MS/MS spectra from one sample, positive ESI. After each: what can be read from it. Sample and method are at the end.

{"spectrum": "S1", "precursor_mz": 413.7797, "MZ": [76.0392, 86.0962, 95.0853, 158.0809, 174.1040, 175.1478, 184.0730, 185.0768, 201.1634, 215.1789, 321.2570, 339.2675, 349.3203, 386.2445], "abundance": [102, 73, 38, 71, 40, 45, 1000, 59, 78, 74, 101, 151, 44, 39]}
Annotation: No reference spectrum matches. No confident formula. Small ions: 158.0809 C7H12NO3+, 86.0962 C5H12N+, 76.0392 C2H6NO2+. Elutes at 13.8 min.

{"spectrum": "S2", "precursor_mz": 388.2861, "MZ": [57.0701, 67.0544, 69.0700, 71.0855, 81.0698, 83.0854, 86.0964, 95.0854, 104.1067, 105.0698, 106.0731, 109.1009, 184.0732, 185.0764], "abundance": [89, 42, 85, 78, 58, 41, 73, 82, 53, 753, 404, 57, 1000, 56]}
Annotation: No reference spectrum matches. No confident formula. Small ions: 109.1009 C8H13+, 105.0698 C8H9+, 104.1067 C5H14NO+, 95.0854 C7H11+, 86.0964 C5H12N+, 81.0698 C6H9+, 71.0855 C5H11+, 69.0700 C5H9+, 57.0701 C4H9+. Elutes at 13.9 min.

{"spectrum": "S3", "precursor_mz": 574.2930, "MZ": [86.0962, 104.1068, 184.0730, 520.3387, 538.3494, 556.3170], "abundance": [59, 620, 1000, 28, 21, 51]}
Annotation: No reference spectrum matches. No confident formula. Small ions: 104.1068 C5H14NO+, 86.0962 C5H12N+. Possible markers: 104.1068 (choline). Elutes at 13.9 min.

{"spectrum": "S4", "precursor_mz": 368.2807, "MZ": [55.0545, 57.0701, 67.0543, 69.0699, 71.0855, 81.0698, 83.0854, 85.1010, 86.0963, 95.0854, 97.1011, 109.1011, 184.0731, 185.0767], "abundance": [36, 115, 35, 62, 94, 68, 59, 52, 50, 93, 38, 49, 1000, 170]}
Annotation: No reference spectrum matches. No confident formula. Small ions: 95.0854 C7H11+, 85.1010 C6H13+, 83.0854 C6H11+, 81.0698 C6H9+, 71.0855 C5H11+, 69.0699 C5H9+, 57.0701 C4H9+. Elutes at 13.9 min.

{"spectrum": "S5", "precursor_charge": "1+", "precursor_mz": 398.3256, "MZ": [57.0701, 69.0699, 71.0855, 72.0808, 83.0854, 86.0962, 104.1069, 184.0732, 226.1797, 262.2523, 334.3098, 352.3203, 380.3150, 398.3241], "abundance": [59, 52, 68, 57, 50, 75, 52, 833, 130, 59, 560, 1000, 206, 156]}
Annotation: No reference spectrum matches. No confident formula. Precursor loses H2O to 380.3150, CH2O2 to 352.3203, CH2O2 + H2O to 334.3098. Small ions: 104.1069 C5H14NO+, 86.0962 C5H12N+, 83.0854 C6H11+, 72.0808 C4H10N+, 71.0855 C5H11+, 69.0699 C5H9+, 57.0701 C4H9+. Elutes at 13.9 min.

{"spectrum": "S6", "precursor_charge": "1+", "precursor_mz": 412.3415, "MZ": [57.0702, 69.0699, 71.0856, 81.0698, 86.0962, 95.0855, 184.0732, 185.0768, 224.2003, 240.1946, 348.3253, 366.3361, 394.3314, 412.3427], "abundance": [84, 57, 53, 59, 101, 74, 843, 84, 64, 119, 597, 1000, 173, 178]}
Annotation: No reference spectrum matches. No confident formula. Precursor loses H2O to 394.3314, CH2O2 to 366.3361, CH2O2 + H2O to 348.3253. Small ions: 95.0855 C7H11+, 86.0962 C5H12N+, 81.0698 C6H9+, 71.0856 C5H11+, 69.0699 C5H9+, 57.0702 C4H9+. Elutes at 14.0 min.

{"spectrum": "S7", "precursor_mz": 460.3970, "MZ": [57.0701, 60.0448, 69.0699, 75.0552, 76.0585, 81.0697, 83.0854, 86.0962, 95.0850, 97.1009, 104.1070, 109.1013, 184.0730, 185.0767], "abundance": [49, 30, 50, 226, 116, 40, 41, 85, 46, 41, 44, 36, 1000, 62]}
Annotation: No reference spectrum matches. No confident formula. Small ions: 86.0962 C5H12N+, 75.0552 C2H7N2O+. Elutes at 14.0 min.

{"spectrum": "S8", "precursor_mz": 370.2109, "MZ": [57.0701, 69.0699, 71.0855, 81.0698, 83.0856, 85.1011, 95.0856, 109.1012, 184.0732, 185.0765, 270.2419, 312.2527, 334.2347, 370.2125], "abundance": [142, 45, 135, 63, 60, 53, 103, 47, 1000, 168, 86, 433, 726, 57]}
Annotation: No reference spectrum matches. No confident formula. Precursor loses HCl to 334.2347. Small ions: 95.0856 C7H11+, 85.1011 C6H13+, 83.0856 C6H11+, 81.0698 C6H9+, 71.0855 C5H11+, 57.0701 C4H9+. Elutes at 14.3 min.

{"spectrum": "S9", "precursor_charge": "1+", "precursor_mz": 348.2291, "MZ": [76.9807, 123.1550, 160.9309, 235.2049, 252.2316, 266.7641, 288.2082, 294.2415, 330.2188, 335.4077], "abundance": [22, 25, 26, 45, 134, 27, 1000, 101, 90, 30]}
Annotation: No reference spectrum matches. Tentative formulas, best first: C17H35NO4P+, score 0.40. Precursor loses C2H4O2 to 288.2082. Elutes at 14.4 min.

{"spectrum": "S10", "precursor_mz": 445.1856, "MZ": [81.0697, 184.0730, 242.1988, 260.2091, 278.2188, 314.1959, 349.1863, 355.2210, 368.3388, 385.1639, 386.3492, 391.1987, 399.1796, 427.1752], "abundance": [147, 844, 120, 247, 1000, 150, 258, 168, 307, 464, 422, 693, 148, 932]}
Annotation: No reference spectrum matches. No confident formula. Precursor loses H2O to 427.1752, CH2O2 to 399.1796, C2H4O2 to 385.1639. Small ions: 81.0697 C6H9+. Elutes at 14.5 min.

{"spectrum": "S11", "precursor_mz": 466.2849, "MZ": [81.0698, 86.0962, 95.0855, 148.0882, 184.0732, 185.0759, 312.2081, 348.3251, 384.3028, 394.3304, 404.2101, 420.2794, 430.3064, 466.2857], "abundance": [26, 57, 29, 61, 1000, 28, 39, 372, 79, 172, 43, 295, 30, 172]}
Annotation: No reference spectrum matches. No confident formula. Precursor loses CH2O2 to 420.2794. Small ions: 86.0962 C5H12N+. Elutes at 14.9 min.

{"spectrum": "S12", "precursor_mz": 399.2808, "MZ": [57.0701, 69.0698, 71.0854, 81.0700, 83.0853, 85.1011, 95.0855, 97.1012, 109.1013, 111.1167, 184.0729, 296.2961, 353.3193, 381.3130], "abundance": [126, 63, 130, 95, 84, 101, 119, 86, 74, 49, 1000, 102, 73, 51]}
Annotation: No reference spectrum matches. No confident formula. Small ions: 109.1013 C8H13+, 97.1012 C7H13+, 95.0855 C7H11+, 85.1011 C6H13+, 83.0853 C6H11+, 81.0700 C6H9+, 71.0854 C5H11+, 69.0698 C5H9+, 57.0701 C4H9+. Elutes at 14.9 min.

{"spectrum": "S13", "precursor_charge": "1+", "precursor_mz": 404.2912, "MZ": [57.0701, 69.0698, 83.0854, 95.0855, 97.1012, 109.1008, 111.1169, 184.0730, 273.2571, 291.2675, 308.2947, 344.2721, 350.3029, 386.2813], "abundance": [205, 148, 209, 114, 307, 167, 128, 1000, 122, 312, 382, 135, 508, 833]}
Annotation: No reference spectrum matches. No confident formula. Precursor loses H2O to 386.2813. Small ions: 111.1169 C8H15+, 109.1008 C8H13+, 97.1012 C7H13+, 95.0855 C7H11+, 83.0854 C6H11+, 69.0698 C5H9+, 57.0701 C4H9+. Elutes at 15.0 min.

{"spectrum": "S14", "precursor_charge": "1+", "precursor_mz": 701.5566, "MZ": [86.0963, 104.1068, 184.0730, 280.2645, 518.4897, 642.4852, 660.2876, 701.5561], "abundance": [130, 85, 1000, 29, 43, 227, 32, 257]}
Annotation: Probably SM 34:2;O2, C39H77N2O6P, as [M+H]+. (p = 0.87). Elutes at 15.2 min.
Annotated peaks: 86.0963: C5H12N+ | 104.1068: C5H14NO+ | 184.0730: C5H15NO4P+ | 642.4852: C36H69NO6P+ loss of C3H9N | 701.5561: precursor

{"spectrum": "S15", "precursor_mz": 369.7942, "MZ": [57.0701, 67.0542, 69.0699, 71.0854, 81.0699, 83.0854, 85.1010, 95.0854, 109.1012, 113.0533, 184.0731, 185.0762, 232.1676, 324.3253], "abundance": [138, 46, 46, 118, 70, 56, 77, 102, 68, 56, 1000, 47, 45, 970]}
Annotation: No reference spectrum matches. No confident formula. Small ions: 109.1012 C8H13+, 95.0854 C7H11+, 85.1010 C6H13+, 83.0854 C6H11+, 81.0699 C6H9+, 71.0854 C5H11+, 57.0701 C4H9+. Elutes at 15.2 min.

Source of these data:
Species: Homo sapiens
Method: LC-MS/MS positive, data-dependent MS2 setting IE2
Material: serum
Data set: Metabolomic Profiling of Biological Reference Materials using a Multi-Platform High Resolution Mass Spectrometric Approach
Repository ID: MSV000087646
